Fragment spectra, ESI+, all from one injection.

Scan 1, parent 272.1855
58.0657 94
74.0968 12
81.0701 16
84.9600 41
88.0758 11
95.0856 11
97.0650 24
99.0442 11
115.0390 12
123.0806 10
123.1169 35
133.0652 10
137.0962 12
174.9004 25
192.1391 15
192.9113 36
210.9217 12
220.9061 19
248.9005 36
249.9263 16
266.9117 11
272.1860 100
By mass alone: 137.0962 C9H13O+, 123.1169 C9H15+, 123.0806 C8H11O+, 115.0390 C5H7O3+, 99.0442 C5H7O2+, 97.0650 C6H9O+, 95.0856 C7H11+, 88.0758 C4H10NO+, 81.0701 C6H9+, 74.0968 C4H12N+, 58.0657 C3H8N+. No formula scored well. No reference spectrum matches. Observed at 50 s.

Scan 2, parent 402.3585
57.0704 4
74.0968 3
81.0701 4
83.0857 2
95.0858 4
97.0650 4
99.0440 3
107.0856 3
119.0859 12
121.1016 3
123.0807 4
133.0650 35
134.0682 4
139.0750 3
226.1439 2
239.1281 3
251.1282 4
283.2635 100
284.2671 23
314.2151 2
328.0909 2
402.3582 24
Ion formula probably C23H48NO4+. Observed at 266 s.
Possible structures (probability): 2-(2-prop-2-enoxyethoxy)ethyl hexadecanoate, C=CCOCCOCCOC(=O)CCCCCCCCCCCCCCC as [M+NH4]+, p=0.17; 2-hexadecanoyloxyethyl-bis(2-hydroxyethyl)-methylazanium, CCCCCCCCCCCCCCCC(=O)OCC[N+](C)(CCO)CCO as [M]+, p=0.08; none of these, p=0.75
Assigned peaks: 119.0859: C9H11+; 133.0650: C9H9O+; 283.2635: C18H35O2+; 402.3582: C23H48NO4+ precursor

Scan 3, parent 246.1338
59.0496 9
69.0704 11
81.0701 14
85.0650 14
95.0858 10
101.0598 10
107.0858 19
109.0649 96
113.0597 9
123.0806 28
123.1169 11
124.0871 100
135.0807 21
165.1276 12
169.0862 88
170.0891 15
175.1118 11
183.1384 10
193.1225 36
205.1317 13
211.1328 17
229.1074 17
Likely formula C11H16O5 ([M+NH4]+, ion C11H20NO5+). Observed at 173 s.
Assigned peaks: 59.0496: C3H7O+; 69.0704: C5H9+; 81.0701: C6H9+; 85.0650: C5H9O+; 95.0858: C7H11+; 101.0598: C5H9O2+; 107.0858: C8H11+; 109.0649: C7H9O+; 113.0597: C6H9O2+; 123.0806: C8H11O+; 123.1169: C9H15+; 135.0807: C9H11O+; 169.0862: C9H13O3+ (C2H7NO2 lost); 229.1074: C11H17O5+ (NH3 lost)

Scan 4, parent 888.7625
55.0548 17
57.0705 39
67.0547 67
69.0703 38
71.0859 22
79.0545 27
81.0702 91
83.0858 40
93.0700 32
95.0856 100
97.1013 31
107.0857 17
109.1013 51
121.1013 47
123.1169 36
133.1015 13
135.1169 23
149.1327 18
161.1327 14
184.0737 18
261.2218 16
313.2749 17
Likely formula C55H98O7 ([M+NH4]+, ion C55H102NO7+). Class: Glycerolipids. Observed at 488 s.
Assigned peaks: 55.0548: C4H7+; 57.0705: C4H9+; 67.0547: C5H7+; 69.0703: C5H9+; 71.0859: C5H11+; 79.0545: C6H7+; 81.0702: C6H9+; 83.0858: C6H11+; 93.0700: C7H9+; 95.0856: C7H11+; 97.1013: C7H13+; 107.0857: C8H11+; 109.1013: C8H13+; 121.1013: C9H13+; 123.1169: C9H15+; 133.1015: C10H13+; 135.1169: C10H15+; 149.1327: C11H17+; 161.1327: C12H17+; 184.0737: C9H12O4+•; 261.2218: C18H29O+; 313.2749: C19H37O3+

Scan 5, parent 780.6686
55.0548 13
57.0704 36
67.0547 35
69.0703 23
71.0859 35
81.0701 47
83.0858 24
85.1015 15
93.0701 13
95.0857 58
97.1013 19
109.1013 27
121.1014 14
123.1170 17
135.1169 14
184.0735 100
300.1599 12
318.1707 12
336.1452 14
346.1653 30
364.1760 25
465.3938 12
By mass alone: 135.1169 C10H15+, 123.1170 C9H15+, 121.1014 C9H13+, 109.1013 C8H13+, 97.1013 C7H13+, 95.0857 C7H11+, 93.0701 C7H9+, 85.1015 C6H13+, 83.0858 C6H11+, 81.0701 C6H9+, 71.0859 C5H11+, 69.0703 C5H9+, 67.0547 C5H7+, 55.0548 C4H7+. No formula scored well. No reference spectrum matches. Observed at 434 s.

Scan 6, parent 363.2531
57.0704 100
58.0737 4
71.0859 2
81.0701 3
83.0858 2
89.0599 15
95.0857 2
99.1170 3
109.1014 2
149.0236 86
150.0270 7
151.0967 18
[M+H]+ of C22H34O4; a weak lead is Diheptyl phthalate, CCCCCCCOC(=O)c1ccccc1C(=O)OCCCCCCC or something close to it. Class: Benzene and substituted derivatives. Observed at 415 s.
Possible structures for C22H34O4 [M+H]+ (probability): Diisoheptyl phthalate, CC(C)CCCCOC(=O)c1ccccc1C(=O)OCCCCC(C)C, p=0.30; Diheptyl phthalate, CCCCCCCOC(=O)c1ccccc1C(=O)OCCCCCCC, p=0.13; bis(4,4-dimethylpentyl) benzene-1,2-dicarboxylate, CC(C)(C)CCCOC(=O)c1ccccc1C(=O)OCCCC(C)(C)C, p=0.08; bis(2-ethylpentyl) benzene-1,2-dicarboxylate, CCCC(CC)COC(=O)c1ccccc1C(=O)OCC(CC)CCC, p=0.05; bis(4-methylhexyl) benzene-1,2-dicarboxylate, CCC(C)CCCOC(=O)c1ccccc1C(=O)OCCCC(C)CC, p=0.05; none of these, p=0.39
Assigned peaks: 57.0704: C4H9+; 149.0236: C8H5O3+; 151.0967: C6H15O4+

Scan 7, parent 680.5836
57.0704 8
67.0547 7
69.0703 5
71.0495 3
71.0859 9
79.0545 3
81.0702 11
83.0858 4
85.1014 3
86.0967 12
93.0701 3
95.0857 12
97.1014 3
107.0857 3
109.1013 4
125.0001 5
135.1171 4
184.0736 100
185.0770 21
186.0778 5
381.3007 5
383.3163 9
By mass alone: 95.0857 C7H11+, 86.0967 C5H12N+, 81.0702 C6H9+, 71.0859 C5H11+, 69.0703 C5H9+, 67.0547 C5H7+, 57.0704 C4H9+. No formula scored well. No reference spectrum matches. Observed at 391 s.

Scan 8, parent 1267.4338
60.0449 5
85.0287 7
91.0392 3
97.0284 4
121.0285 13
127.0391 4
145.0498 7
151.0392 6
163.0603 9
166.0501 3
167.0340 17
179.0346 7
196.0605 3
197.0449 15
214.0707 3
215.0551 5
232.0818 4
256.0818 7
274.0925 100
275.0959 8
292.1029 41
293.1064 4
By mass alone: 163.0603 C6H11O5+, 145.0498 C6H9O4+, 85.0287 C4H5O2+, 60.0449 C2H6NO+. No formula scored well. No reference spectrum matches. Observed at 21 s.

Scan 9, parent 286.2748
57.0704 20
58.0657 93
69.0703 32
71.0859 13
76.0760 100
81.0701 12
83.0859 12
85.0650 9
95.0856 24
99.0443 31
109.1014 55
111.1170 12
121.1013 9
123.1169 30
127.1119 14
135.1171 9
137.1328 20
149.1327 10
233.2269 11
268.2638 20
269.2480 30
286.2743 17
[M+H]+ of C17H35NO2; a weak lead is Pentadecanoyl Ethanolamide, CCCCCCCCCCCCCCC(=O)NCCO or something close to it. Observed at 329 s.
Assigned peaks: 57.0704: C4H9+; 58.0657: C3H8N+; 69.0703: C5H9+; 71.0859: C5H11+; 76.0760: C3H10NO+; 81.0701: C6H9+; 83.0859: C6H11+; 85.0650: C5H9O+; 95.0856: C7H11+; 99.0443: C5H7O2+; 109.1014: C8H13+; 111.1170: C8H15+; 121.1013: C9H13+; 123.1169: C9H15+; 127.1119: C8H15O+; 135.1171: C10H15+; 137.1328: C10H17+; 149.1327: C11H17+; 233.2269: C17H29+ (2 H2O + NH3 lost); 268.2638: C17H34NO+ (H2O lost); 269.2480: C17H33O2+ (NH3 lost); 286.2743: C17H36NO2+ precursor

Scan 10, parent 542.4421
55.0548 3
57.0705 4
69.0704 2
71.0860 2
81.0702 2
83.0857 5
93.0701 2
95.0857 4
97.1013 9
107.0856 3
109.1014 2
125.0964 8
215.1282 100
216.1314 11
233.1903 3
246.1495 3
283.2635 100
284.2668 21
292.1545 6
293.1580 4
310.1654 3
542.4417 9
Ion formula probably C31H60NO6+. Observed at 336 s.
Possible structures for C31H60NO6 [M]+ (probability): CCCCCCCCCCCCCCCC(=O)OCC[N+](C)(C)CCOC(=O)CCCCCCCC(=O)O (in silico), p=0.15; none of these, p=0.85
Assigned peaks: 83.0857: C6H11+; 97.1013: C7H13+; 125.0964: C8H13O+; 215.1282: C11H19O4+; 283.2635: C18H35O2+; 542.4417: C31H60NO6+ precursor

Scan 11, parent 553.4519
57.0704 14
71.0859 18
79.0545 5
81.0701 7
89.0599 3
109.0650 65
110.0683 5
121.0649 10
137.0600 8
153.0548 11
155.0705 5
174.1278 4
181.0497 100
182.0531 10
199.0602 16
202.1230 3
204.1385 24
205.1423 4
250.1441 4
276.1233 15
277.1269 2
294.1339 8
By mass alone: 153.0548 C8H9O3+, 137.0600 C8H9O2+, 121.0649 C8H9O+, 109.0650 C7H9O+, 81.0701 C6H9+, 71.0859 C5H11+, 57.0704 C4H9+. No formula scored well. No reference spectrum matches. Observed at 405 s.

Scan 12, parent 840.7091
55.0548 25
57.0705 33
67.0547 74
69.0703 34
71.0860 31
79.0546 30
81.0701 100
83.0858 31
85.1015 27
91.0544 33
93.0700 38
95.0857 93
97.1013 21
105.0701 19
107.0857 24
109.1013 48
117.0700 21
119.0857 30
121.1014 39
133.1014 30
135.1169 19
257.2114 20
Likely formula C53H90O6 ([M+NH4]+, ion C53H94NO6+). Class: Glycerolipids. Observed at 485 s.
Assigned peaks: 55.0548: C4H7+; 57.0705: C4H9+; 67.0547: C5H7+; 69.0703: C5H9+; 71.0860: C5H11+; 79.0546: C6H7+; 81.0701: C6H9+; 83.0858: C6H11+; 85.1015: C6H13+; 91.0544: C7H7+; 93.0700: C7H9+; 95.0857: C7H11+; 97.1013: C7H13+; 105.0701: C8H9+; 107.0857: C8H11+; 109.1013: C8H13+; 117.0700: C9H9+; 119.0857: C9H11+; 121.1014: C9H13+; 133.1014: C10H13+; 135.1169: C10H15+; 257.2114: C15H29O3+

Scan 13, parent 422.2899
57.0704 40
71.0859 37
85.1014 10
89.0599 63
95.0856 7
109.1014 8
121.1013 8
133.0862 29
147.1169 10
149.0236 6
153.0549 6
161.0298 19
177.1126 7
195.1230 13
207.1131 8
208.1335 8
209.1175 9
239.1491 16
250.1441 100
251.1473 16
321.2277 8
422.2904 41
By mass alone: 153.0549 C8H9O3+, 147.1169 C11H15+, 133.0862 C6H13O3+, 121.1013 C9H13+, 109.1014 C8H13+, 95.0856 C7H11+, 89.0599 C4H9O2+, 85.1014 C6H13+, 71.0859 C5H11+, 57.0704 C4H9+. Ranked ion formulas (unconfirmed): C24H40NO5+, score 0.43. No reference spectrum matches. Observed at 360 s.

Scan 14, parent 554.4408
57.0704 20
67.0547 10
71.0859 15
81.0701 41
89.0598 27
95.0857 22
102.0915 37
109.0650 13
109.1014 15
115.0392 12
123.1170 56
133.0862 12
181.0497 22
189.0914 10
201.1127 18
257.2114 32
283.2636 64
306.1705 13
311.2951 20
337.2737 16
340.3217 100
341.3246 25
By mass alone: 133.0862 C6H13O3+, 123.1170 C9H15+, 115.0392 C5H7O3+, 109.1014 C8H13+, 109.0650 C7H9O+, 102.0915 C5H12NO+, 95.0857 C7H11+, 89.0598 C4H9O2+, 81.0701 C6H9+, 71.0859 C5H11+, 67.0547 C5H7+. No formula scored well. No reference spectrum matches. Observed at 355 s.

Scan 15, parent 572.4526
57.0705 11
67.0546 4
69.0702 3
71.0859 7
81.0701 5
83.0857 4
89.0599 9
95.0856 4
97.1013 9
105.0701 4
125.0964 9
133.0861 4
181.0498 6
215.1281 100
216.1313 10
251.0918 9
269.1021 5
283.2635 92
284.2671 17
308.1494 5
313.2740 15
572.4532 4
Ion formula probably C32H62NO7+. Observed at 330 s.
Possible structures for C32H62NO7 [M]+ (probability): CCCCCCCCCCCCCCCC(=O)OCC[N+](C)(CCO)CCOC(=O)CCCCCCCC(=O)O (in silico), p=0.14; none of these, p=0.86
Assigned peaks: 57.0705: C4H9+; 71.0859: C5H11+; 81.0701: C6H9+; 97.1013: C7H13+; 125.0964: C8H13O+; 181.0498: C9H9O4+; 215.1281: C11H19O4+; 251.0918: C13H15O5+; 269.1021: C13H17O6+; 283.2635: C18H35O2+; 313.2740: C19H37O3+; 572.4532: C32H62NO7+ precursor

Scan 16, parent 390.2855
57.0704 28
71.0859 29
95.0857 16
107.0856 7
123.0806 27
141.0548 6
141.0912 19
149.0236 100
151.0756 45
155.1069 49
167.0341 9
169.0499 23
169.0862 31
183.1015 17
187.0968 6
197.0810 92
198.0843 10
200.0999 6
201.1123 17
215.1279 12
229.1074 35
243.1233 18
Ion formula probably C20H40NO6+. This spectrum alone may not be enough to confirm it. Observed at 361 s.
Assigned peaks: 57.0704: C4H9+; 71.0859: C5H11+; 95.0857: C7H11+; 107.0856: C8H11+; 123.0806: C8H11O+; 141.0548: C7H9O3+; 141.0912: C8H13O2+; 149.0236: C8H5O3+; 151.0756: C9H11O2+; 155.1069: C9H15O2+; 167.0341: C8H7O4+; 169.0499: C8H9O4+; 169.0862: C9H13O3+; 183.1015: C10H15O3+; 187.0968: C9H15O4+; 197.0810: C10H13O4+; 201.1123: C10H17O4+; 215.1279: C11H19O4+

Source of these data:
Organism: Mus musculus
Instrument: Q Exactive
Study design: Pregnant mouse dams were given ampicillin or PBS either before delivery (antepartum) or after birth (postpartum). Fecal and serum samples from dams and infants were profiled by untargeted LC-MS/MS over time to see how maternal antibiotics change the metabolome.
Method: C18 positive mode DDA Q Exactive
Project: Maternal Infant Mouse Antibiotics
